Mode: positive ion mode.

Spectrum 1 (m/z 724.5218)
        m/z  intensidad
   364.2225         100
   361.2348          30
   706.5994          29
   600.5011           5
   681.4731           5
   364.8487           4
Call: Tentative composition C41H75NO7P+. A better scan would help confirm this. Confidence 0.76. Retention 64.2 min.
Peak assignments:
- 361.2348: C22H33O4+
- 364.2225: C17H35NO5P+

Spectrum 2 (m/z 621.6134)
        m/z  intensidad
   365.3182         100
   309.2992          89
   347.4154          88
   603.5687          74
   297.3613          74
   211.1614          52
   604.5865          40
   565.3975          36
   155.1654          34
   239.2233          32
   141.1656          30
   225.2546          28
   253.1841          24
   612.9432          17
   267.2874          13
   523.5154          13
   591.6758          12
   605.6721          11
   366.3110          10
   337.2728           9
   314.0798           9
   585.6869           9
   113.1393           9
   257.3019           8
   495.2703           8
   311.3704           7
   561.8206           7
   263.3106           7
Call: Tentative composition C41H81O3+. A better scan would help confirm this. Some main peaks are unassigned, so the spectrum may be mixed. Retention 64.8 min.

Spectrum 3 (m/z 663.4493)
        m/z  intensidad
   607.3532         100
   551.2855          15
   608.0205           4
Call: Tentative composition C42H64O4P+. A better scan would help confirm this. Some main peaks are unassigned, so the spectrum may be mixed. Retention 63.8 min.

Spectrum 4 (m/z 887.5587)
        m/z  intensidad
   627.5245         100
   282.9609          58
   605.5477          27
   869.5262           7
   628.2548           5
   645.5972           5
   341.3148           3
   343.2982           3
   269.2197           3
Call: Likely formula C47H83O13P ([M+H]+, ion C47H84O13P+). Class: Glycerophospholipids. Confidence 0.81. Retention 63.5 min.
Peak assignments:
- 605.5477: C39H73O4+

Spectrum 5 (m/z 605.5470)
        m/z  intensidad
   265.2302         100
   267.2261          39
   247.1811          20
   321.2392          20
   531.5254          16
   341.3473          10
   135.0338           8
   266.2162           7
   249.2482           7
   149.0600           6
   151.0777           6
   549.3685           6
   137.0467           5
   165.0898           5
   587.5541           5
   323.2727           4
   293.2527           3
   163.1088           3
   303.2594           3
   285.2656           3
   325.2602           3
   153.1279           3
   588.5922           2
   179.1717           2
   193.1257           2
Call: The ion is C39H73O4+. A better scan would help confirm this. Retention 64.0 min.

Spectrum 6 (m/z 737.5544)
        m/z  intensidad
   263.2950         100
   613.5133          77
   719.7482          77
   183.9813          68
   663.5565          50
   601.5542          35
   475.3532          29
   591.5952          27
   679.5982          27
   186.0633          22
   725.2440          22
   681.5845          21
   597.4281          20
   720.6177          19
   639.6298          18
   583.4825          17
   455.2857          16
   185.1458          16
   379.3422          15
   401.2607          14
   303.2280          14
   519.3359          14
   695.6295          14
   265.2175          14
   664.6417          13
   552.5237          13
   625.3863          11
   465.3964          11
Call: Tentative composition C42H78N2O6P+. A better scan would help confirm this. Retention 64.1 min.

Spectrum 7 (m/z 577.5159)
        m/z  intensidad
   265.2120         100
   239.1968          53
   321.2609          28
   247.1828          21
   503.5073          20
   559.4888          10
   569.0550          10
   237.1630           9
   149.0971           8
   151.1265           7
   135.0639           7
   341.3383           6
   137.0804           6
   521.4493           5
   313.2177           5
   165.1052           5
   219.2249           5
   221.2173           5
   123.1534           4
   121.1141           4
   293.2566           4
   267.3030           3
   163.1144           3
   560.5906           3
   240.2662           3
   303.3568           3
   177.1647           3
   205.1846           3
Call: The ion is C37H69O4+. A better scan would help confirm this. Retention 63.5 min.

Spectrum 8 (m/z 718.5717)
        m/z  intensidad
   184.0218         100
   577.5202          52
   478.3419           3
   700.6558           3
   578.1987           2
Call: Tentative composition C40H81NO7P+. A better scan would help confirm this. Some main peaks are unassigned, so the spectrum may be mixed. Retention 63.4 min.

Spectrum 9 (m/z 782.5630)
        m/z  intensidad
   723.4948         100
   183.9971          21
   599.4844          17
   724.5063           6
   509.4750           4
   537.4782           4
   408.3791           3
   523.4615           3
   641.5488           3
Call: A weak lead: PC 34:1, C42H82NO8P, [M+Na]+. A better scan would help confirm this. Confidence 0.64. Retention 63.6 min.
Peak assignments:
- 183.9971: CH8NNaO6P+
- 723.4948: C39H73NaO8P+ (C3H9N lost)

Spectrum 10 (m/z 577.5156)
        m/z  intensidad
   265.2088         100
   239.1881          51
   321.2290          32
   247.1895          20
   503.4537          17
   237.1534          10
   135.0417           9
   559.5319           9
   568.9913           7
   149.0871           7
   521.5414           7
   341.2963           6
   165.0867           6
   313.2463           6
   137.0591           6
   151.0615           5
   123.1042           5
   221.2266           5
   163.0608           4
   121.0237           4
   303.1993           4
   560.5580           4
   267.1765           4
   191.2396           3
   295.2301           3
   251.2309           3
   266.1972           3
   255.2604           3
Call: Tentative composition C37H69O4+. Retention 64.6 min.

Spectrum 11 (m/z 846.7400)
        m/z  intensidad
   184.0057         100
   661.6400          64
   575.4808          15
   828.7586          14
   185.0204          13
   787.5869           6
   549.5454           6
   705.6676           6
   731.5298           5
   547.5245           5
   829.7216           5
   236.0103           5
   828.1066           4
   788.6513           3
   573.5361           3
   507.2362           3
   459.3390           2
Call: Tentative composition C49H102N2O6P+. What was isolated is the M+1 isotope of that ion. Retention 63.4 min.

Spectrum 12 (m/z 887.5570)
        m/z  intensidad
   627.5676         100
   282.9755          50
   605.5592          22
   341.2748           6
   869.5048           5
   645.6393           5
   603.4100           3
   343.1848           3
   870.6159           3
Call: Likely formula C45H85O13P ([M+Na]+, ion C45H85NaO13P+). Class: Glycerophospholipids. A better scan would help confirm this. Confidence 0.90. Retention 64.6 min.

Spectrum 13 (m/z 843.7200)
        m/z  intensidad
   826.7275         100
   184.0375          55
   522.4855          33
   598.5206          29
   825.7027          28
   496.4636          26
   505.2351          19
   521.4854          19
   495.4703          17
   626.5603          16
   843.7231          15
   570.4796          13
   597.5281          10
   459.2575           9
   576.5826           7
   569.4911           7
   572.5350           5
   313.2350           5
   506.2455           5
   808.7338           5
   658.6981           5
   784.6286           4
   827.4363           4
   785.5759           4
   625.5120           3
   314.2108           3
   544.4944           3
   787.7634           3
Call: Tentative composition C53H96NO6+. What was isolated is the M+1 isotope of that ion. Retention 64.3 min.

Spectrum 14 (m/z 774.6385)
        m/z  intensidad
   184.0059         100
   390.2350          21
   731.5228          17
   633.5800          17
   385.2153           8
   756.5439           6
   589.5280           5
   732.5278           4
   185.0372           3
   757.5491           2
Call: Tentative composition C44H89NO7P+. A better scan would help confirm this. Retention 64.1 min.

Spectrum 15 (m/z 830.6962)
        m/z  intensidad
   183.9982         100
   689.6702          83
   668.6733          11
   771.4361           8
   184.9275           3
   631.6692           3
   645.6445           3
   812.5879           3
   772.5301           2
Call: Tentative composition C48H97NO7P+. A better scan would help confirm this. Some main peaks are unassigned, so the spectrum may be mixed. Retention 63.4 min.

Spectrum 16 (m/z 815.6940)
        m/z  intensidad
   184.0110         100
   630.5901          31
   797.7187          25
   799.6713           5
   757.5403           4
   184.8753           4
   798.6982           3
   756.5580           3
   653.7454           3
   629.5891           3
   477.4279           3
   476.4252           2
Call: Tentative composition C47H96N2O6P+. A better scan would help confirm this. Retention 63.9 min.

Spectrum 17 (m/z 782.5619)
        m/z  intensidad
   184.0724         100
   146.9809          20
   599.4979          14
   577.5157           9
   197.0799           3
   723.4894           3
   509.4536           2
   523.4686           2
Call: Tentative composition C42H82NNaO8P+. Class: Glycerophospholipids. Confidence 0.64. Retention 64.8 min.
Peak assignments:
- 146.9809: C2H5NaO4P+

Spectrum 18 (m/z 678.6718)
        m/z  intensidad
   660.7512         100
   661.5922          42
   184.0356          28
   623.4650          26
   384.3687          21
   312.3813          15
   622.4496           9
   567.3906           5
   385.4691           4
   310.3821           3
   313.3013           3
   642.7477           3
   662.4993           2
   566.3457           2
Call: The ion is C44H88NO3+. A better scan would help confirm this. Retention 63.3 min.

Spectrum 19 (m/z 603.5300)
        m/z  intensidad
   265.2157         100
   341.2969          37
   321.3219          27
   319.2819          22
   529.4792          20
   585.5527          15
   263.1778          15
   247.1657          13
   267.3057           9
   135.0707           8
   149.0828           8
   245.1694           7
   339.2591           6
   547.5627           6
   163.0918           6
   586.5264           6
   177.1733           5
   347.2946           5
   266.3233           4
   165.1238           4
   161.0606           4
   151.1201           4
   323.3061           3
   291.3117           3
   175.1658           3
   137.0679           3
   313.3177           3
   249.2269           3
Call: Tentative composition C39H71O4+. Confidence 0.72. Retention 63.8 min.
Peak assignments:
- 263.1778: C20H23+
- 265.2157: C17H29O2+
- 319.2819: C18H39O4+
- 347.2946: C23H39O2+

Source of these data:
Sample origin: Homo sapiens
Instrument: LTQ Orbitrap Velos
Preparation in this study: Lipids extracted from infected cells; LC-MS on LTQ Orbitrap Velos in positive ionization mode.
Sample: dose: MOI 5; material: cells; strain: 2B4; method: lipidomics, positive ionization, LTQ Orbitrap Velos; treatment: mock infection; time: 36 h post-infection
Project: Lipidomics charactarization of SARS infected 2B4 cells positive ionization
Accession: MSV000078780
